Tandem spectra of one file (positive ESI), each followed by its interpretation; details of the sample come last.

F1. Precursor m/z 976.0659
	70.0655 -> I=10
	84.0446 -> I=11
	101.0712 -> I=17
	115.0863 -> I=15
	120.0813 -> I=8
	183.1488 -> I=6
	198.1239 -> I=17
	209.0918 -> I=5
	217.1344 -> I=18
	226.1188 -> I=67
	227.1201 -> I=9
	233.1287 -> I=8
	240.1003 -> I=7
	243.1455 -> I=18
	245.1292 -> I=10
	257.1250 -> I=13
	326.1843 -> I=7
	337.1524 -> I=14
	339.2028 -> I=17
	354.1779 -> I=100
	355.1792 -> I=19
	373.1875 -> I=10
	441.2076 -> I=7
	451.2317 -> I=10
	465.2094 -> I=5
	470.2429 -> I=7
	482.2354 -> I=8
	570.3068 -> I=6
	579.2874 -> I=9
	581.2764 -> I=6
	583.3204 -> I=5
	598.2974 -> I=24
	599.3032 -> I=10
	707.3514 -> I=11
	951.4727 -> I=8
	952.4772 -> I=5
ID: Small ions: 120.0813 C8H10N+, 115.0863 C5H11N2O+, 101.0712 C4H9N2O+, 84.0446 C4H6NO+, 70.0655 C4H8N+. Elutes at 4.5 min.

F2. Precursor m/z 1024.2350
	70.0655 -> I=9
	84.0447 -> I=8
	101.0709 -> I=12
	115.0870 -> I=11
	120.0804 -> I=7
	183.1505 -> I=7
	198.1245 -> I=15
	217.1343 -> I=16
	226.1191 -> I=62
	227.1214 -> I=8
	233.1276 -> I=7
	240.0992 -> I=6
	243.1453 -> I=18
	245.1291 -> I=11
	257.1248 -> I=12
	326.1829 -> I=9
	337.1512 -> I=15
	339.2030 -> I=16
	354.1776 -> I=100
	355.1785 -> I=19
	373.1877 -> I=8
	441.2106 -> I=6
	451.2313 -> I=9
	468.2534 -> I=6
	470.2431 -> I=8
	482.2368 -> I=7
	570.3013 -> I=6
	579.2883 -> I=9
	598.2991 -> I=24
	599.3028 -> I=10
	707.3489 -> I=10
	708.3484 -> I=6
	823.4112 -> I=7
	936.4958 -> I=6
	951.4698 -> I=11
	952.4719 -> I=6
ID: Small ions: 120.0804 C8H10N+, 115.0870 C5H11N2O+, 101.0709 C4H9N2O+, 84.0447 C4H6NO+, 70.0655 C4H8N+. Elutes at 4.5 min.

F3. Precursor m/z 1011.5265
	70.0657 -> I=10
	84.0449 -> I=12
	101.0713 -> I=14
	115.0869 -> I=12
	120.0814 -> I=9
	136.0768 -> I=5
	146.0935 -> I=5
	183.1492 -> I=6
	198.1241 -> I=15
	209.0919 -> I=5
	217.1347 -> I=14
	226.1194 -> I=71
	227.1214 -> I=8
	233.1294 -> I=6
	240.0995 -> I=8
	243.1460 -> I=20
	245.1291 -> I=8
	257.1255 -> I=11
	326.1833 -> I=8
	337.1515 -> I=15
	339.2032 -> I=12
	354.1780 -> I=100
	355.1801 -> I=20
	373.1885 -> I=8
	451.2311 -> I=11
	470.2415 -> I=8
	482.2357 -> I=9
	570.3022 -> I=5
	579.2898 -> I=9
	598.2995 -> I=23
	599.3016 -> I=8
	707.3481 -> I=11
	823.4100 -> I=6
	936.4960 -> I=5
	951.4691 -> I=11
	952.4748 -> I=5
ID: Small ions: 120.0814 C8H10N+, 115.0869 C5H11N2O+, 101.0713 C4H9N2O+, 84.0449 C4H6NO+, 70.0657 C4H8N+. Elutes at 4.4 min.

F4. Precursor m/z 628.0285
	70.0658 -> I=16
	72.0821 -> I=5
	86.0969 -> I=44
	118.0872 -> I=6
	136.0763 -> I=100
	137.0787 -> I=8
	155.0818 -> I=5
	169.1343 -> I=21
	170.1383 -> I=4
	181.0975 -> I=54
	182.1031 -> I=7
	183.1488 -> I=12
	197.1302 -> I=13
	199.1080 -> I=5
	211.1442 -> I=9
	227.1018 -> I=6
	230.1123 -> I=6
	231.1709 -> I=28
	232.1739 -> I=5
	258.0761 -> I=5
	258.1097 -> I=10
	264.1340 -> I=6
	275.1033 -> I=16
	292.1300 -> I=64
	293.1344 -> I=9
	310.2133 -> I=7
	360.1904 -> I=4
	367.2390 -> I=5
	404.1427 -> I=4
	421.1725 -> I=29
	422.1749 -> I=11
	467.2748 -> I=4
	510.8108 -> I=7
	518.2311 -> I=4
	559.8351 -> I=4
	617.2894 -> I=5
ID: Small ions: 169.1343 C9H17N2O+, 136.0763 C8H10NO+, 86.0969 C5H12N+, 70.0658 C4H8N+. Elutes at 4.5 min.

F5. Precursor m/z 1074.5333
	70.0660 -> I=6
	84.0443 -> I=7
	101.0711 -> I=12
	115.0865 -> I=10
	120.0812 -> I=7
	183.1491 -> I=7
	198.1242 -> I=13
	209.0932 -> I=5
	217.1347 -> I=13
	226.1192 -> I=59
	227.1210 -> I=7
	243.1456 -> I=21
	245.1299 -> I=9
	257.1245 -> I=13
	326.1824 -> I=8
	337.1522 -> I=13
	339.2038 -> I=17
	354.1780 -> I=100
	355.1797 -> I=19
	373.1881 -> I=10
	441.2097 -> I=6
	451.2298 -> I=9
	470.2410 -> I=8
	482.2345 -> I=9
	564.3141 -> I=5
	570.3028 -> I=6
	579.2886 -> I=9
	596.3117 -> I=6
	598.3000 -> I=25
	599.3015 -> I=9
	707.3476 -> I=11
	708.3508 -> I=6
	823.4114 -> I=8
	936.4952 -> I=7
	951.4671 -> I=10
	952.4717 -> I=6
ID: Small ions: 120.0812 C8H10N+, 115.0865 C5H11N2O+, 101.0711 C4H9N2O+, 84.0443 C4H6NO+. Elutes at 4.5 min.

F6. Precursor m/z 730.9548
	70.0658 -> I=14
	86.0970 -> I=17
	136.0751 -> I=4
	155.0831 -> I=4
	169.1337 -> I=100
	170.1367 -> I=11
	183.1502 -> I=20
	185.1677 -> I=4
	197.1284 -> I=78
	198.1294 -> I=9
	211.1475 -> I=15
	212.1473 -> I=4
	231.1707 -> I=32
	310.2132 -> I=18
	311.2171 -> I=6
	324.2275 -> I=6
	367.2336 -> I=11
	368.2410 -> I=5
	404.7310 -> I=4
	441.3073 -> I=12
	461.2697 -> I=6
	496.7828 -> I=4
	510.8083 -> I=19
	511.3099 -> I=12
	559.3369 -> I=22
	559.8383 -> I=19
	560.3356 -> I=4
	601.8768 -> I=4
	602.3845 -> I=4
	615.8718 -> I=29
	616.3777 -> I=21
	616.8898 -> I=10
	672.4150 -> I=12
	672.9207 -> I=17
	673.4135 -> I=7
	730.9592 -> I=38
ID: Small ions: 169.1337 C9H17N2O+, 86.0970 C5H12N+, 70.0658 C4H8N+. Elutes at 4.4 min.

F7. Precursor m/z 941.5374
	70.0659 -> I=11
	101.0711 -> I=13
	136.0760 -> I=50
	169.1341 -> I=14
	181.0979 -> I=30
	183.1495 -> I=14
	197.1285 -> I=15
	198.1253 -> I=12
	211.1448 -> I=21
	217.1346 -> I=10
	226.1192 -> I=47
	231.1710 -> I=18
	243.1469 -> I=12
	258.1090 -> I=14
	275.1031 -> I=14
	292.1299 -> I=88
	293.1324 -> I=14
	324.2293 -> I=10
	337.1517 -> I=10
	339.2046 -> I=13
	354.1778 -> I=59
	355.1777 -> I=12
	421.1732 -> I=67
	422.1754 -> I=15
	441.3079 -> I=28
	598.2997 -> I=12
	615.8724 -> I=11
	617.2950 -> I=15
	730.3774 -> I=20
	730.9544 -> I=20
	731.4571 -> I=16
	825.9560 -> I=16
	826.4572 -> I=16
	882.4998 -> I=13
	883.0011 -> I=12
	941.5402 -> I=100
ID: Small ions: 169.1341 C9H17N2O+, 136.0760 C8H10NO+, 101.0711 C4H9N2O+, 70.0659 C4H8N+. Elutes at 4.5 min.

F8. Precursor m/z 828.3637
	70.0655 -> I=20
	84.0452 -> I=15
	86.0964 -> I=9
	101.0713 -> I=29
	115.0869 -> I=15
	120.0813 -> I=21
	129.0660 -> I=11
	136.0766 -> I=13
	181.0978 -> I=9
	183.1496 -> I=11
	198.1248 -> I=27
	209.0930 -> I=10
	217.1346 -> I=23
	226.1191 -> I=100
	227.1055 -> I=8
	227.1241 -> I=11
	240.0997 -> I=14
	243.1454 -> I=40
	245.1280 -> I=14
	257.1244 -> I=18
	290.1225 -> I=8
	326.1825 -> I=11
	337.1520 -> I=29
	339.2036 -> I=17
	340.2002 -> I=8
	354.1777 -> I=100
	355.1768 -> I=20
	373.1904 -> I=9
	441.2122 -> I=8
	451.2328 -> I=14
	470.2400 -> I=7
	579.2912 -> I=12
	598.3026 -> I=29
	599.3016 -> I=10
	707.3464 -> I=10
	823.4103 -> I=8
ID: Small ions: 136.0766 C8H10NO+, 129.0660 C5H9N2O2+, 120.0813 C8H10N+, 115.0869 C5H11N2O+, 101.0713 C4H9N2O+, 86.0964 C5H12N+, 70.0655 C4H8N+. Elutes at 4.4 min.

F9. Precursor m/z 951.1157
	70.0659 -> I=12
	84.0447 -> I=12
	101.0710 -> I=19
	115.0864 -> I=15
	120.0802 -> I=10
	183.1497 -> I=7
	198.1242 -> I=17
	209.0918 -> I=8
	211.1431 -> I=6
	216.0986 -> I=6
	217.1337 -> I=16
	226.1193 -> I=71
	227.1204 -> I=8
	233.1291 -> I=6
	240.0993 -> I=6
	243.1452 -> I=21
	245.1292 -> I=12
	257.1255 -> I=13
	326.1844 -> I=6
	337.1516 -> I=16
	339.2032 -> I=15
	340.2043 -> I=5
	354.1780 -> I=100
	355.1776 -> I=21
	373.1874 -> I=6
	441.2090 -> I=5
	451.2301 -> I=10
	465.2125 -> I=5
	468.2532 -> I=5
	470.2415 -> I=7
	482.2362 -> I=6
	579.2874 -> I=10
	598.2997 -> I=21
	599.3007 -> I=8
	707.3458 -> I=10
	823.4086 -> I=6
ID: Small ions: 115.0864 C5H11N2O+, 101.0710 C4H9N2O+, 84.0447 C4H6NO+, 70.0659 C4H8N+. Elutes at 4.5 min.

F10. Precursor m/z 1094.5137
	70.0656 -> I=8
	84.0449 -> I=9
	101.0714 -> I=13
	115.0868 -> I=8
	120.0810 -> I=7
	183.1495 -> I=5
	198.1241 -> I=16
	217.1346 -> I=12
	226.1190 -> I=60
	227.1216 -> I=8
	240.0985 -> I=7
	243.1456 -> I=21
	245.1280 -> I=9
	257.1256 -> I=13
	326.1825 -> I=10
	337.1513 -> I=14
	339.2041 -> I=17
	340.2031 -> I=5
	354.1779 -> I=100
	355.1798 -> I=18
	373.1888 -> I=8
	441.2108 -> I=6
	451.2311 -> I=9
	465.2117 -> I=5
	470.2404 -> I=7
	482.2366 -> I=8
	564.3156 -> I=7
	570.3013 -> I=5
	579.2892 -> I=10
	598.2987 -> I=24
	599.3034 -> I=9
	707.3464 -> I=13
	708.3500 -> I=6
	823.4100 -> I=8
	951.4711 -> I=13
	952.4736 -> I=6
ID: Small ions: 120.0810 C8H10N+, 115.0868 C5H11N2O+, 101.0714 C4H9N2O+, 84.0449 C4H6NO+, 70.0656 C4H8N+. Elutes at 4.4 min.

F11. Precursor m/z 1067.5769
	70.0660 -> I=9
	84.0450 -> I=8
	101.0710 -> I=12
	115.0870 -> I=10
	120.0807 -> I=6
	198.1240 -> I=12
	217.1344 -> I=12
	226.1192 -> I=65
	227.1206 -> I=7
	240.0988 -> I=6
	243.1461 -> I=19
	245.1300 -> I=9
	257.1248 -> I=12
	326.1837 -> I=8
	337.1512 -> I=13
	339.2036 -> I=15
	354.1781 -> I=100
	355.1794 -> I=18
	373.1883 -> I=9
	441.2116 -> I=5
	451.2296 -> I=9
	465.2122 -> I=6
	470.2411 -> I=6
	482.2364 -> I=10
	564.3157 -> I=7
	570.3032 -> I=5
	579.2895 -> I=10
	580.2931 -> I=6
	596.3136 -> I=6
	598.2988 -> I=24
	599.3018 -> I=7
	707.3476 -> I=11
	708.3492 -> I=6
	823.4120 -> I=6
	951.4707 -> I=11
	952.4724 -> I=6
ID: Small ions: 120.0807 C8H10N+, 115.0870 C5H11N2O+, 101.0710 C4H9N2O+, 84.0450 C4H6NO+. Elutes at 4.4 min.

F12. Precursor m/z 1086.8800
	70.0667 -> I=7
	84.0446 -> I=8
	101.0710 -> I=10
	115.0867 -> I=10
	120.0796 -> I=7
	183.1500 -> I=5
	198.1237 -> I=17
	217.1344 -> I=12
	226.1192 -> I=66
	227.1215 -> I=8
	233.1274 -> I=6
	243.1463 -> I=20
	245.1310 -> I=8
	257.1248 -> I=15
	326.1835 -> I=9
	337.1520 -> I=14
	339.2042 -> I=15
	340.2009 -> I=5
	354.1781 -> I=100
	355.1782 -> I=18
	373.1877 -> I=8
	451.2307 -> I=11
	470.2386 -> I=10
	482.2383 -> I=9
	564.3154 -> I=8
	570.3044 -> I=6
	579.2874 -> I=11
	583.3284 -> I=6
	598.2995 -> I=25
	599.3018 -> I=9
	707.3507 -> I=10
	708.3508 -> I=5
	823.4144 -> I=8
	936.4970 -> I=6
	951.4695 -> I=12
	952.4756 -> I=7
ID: Small ions: 115.0867 C5H11N2O+, 101.0710 C4H9N2O+, 84.0446 C4H6NO+. Elutes at 4.4 min.

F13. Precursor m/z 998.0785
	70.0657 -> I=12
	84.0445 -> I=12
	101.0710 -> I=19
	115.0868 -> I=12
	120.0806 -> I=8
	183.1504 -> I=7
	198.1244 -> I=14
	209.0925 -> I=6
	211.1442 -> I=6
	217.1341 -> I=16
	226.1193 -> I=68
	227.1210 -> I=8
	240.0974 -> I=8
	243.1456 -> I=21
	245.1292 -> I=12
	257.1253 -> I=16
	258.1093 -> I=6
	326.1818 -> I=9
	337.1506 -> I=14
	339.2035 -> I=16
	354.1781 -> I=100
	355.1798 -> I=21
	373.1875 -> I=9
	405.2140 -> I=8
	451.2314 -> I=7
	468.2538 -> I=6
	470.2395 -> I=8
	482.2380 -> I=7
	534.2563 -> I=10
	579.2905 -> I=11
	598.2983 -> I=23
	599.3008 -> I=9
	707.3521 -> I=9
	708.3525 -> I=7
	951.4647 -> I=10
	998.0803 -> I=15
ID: Small ions: 120.0806 C8H10N+, 115.0868 C5H11N2O+, 101.0710 C4H9N2O+, 84.0445 C4H6NO+, 70.0657 C4H8N+. Elutes at 4.5 min.

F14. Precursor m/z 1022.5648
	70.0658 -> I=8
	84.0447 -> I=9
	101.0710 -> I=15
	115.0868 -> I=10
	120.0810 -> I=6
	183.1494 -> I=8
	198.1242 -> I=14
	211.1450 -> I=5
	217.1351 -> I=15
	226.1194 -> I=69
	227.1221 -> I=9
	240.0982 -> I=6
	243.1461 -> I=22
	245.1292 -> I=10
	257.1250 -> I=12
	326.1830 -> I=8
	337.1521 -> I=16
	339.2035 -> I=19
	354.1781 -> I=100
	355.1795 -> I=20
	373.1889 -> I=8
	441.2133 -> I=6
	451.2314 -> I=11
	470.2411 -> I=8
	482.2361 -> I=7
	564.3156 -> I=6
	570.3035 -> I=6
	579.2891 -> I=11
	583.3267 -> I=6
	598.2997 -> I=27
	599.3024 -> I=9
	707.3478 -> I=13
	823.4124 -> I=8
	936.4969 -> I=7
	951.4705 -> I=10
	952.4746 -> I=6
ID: Small ions: 120.0810 C8H10N+, 115.0868 C5H11N2O+, 101.0710 C4H9N2O+, 84.0447 C4H6NO+, 70.0658 C4H8N+. Elutes at 4.5 min.

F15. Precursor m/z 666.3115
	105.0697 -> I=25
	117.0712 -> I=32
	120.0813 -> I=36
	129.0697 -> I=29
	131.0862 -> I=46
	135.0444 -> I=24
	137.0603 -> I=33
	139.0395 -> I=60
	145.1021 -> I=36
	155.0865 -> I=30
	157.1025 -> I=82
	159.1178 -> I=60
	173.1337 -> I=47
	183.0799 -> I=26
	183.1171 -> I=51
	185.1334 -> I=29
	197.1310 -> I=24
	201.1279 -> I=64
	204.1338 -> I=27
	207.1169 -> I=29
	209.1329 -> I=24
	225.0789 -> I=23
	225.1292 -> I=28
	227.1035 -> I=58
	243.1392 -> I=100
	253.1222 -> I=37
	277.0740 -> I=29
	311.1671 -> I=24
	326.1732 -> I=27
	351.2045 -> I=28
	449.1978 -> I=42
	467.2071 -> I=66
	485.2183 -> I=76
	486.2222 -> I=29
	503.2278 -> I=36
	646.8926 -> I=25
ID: [M+H]+ of C33H47NO13; best candidate, uncertain: Natamycin, CC1CC=CC=CC=CC=CC(OC2OC(C)C(O)C(N)C2O)CC2OC(O)(CC(O)CC3OC3C=CC(=O)O1)CC(O)C2C(=O)O. Estimated probability 0.51. Elutes at 4.4 min.
Possible structures for C33H47NO13 [M+H]+ (probability): Natamycin, CC1CC=CC=CC=CC=CC(OC2OC(C)C(O)C(N)C2O)CC2OC(O)(CC(O)CC3OC3C=CC(=O)O1)CC(O)C2C(=O)O 51% | CC1CC=CC=CC=CC=CC(OC2OC(C)C(O)C(N)C2O)CC(O)C(C(=O)O)C(O)CC(=O)CC(O)CC2OC2C=CC(=O)O1 23% | CC1CC=CC=CC=CC=CC(OC2OC(C)C(N)C(O)C2O)CC2OC(O)(CC(O)CC3OC3C=CC(=O)O1)CC(O)C2C(=O)O 13% | something else 13%
Annotated peaks: 105.0697: C8H9+ | 120.0813: C8H10N+ | 129.0697: C10H9+ | 131.0862: C10H11+ | 135.0444: C8H7O2+ | 137.0603: C8H9O2+ | 139.0395: C7H7O3+ | 145.1021: C11H13+ | 155.0865: C12H11+ | 159.1178: C12H15+ | 173.1337: C13H17+ | 183.0799: C13H11O+ | 183.1171: C14H15+ | 185.1334: C14H17+ | 201.1279: C14H17O+ | 207.1169: C16H15+ | 209.1329: C16H17+ | 225.0789: C14H11NO2+• | 243.1392: C16H19O2+ | 253.1222: C17H17O2+ | 277.0740: C17H11NO3+• | 311.1671: C23H21N+• | 326.1732: C17H26O6+• | 351.2045: C19H29NO5+• | 485.2183: C27H33O8+ loss of C6H15NO5 | 503.2278: C27H35O9+ loss of C6H13NO4

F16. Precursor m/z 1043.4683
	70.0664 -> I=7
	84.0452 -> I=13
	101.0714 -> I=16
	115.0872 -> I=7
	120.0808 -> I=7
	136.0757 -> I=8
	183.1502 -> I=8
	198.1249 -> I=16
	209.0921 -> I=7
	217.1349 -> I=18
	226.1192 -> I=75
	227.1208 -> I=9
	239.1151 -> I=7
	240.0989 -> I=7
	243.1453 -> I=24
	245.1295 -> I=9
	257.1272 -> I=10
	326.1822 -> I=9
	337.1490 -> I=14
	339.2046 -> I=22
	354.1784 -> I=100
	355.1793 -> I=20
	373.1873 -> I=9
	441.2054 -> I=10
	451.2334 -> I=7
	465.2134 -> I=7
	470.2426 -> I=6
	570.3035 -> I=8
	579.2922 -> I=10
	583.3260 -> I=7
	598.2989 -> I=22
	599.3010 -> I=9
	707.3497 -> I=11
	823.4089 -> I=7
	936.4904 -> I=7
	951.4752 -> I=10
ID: Small ions: 136.0757 C8H10NO+, 120.0808 C8H10N+, 115.0872 C5H11N2O+, 101.0714 C4H9N2O+, 84.0452 C4H6NO+. Elutes at 4.5 min.

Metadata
Source given for the study: food metagenome
Acquired on: maXis
Preparation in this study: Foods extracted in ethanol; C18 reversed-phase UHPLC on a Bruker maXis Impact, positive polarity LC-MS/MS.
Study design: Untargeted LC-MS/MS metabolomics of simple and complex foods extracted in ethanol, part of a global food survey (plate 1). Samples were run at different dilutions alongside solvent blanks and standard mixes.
Run details: method: C18 RP-UHPLC, positive mode, maXis Impact; extract: ethanol; dose: 10x dilution; material: food
Title: FOOD Project - Plate 1
Keywords: Global FoodOmics, plate_1, simple and complex
